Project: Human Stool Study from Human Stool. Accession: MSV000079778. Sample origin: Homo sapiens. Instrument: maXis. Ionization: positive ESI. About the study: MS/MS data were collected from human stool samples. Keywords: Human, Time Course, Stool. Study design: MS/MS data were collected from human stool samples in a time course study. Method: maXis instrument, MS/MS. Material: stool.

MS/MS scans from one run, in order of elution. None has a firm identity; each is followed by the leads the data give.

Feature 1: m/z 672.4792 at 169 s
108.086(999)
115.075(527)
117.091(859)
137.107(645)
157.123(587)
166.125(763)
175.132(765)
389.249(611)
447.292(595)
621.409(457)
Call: Formula: undetermined. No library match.

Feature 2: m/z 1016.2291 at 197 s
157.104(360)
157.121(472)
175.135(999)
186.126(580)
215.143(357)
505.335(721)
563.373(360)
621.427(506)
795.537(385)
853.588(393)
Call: Formula: undetermined. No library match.

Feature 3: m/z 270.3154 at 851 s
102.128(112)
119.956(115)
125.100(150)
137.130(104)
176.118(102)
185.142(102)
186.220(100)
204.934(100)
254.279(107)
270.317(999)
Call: Ion formula probably C18H40N+.

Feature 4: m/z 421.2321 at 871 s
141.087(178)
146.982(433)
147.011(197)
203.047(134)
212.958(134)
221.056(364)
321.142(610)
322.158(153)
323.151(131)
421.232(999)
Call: [M+Na]+ of C18H39O7P; best candidate, uncertain: Tri(butoxyethyl)phosphate, CCCCOCCOP(=O)(OCCOCCCC)OCCOCCCC.

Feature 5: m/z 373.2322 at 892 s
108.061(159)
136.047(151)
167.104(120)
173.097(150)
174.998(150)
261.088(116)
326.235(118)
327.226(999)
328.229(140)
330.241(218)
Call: Mass differences fit CH2O2 to 327.226. Tentative formulas, best first: C18H33N2O6+ 0.52. Top candidate: [M+H]+ of C18H32N2O6. If C18H33N2O6+: peaks explained: 327.226 C17H31N2O4+, 174.998 C4H3N2O6+, 173.097 C12H13O+, 167.104 C5H15N2O4+. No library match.
